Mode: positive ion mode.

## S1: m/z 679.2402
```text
94.081[3%]
149.059[2%]
285.026[2%]
337.045[4%]
337.105[53%]
337.894[3%]
338.106[6%]
338.838[3%]
339.111[3%]
363.959[3%]
365.138[100%]
366.140[23%]
367.148[9%]
398.809[3%]
407.003[3%]
444.296[3%]
467.095[4%] (C28H19O5S+)
482.951[3%]
506.785[2%]
528.692[3%]
535.997[3%]
539.989[2%]
558.882[4%]
559.687[2%]
562.903[3%]
571.946[3%]
623.407[3%]
652.463[3%]
654.900[2%]
```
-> Ion formula probably C35H35N8O5S+. This scan alone may not settle the call. Estimated probability 0.71. Retention time: 736 s.
Possible structures for C35H34N8O5S [M+H]+ (probability): [C-]#[N+]C(=Cc1cc2c(s1)-c1ccc(N(C)CCOC(=O)NCc3ccc(COc4nc(N)nc5nc[nH]c45)cc3)cc1C2(C)C)C(=O)OC: 13%; COC(=O)C(C#N)=Cc1cc2c(s1)-c1ccc(N(C)CCOC(=O)NCc3ccc(COc4nc(N)nc5nc[nH]c45)cc3)cc1C2(C)C: 7%; something else: 80%

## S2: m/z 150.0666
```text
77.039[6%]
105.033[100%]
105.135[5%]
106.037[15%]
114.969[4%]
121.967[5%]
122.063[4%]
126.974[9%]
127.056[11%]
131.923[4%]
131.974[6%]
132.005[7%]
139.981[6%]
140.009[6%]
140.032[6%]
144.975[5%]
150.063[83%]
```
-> Composition C7H8N3O+; not identified further. This scan alone may not settle the call. Retention time: 744 s.

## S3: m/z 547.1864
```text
105.034[7%] (C7H5O+)
115.960[4%]
179.006[5%]
189.104[2%]
216.024[2%]
224.922[3%]
228.894[3%]
233.055[5%] (C11H9N2O4+)
233.083[21%]
234.085[4%]
264.989[3%]
266.915[3%]
301.120[3%]
318.298[3%]
332.884[2%]
337.105[100%] (C24H17S+)
338.109[18%]
359.166[3%]
384.828[3%]
394.869[3%]
408.787[2%]
412.853[3%]
424.864[3%]
427.889[4%]
445.904[3%]
451.042[2%]
457.659[2%]
467.458[2%]
468.894[3%]
476.906[4%]
485.118[2%]
489.239[3%]
500.808[3%]
508.933[3%]
523.913[3%]
526.977[3%]
```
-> Ion formula probably C30H31N2O6S+. This scan alone may not settle the call. Estimated probability 0.64. Retention time: 745 s.
Possible structures for C30H30N2O6S [M+H]+ (probability): CCOC(Cc1ccc(OCc2ccc(Sc3ccc(-c4cc(C(=O)NC)no4)cc3)cc2C)cc1)C(=O)O: 11%; something else: 89%

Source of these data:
Organism or sample type: Homo sapiens
MS platform: maXis
Preparation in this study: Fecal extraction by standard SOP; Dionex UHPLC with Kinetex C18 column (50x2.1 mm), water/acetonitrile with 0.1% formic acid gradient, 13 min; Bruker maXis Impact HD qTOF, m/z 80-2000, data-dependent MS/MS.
Material: feces
Project: Danone fermentation study
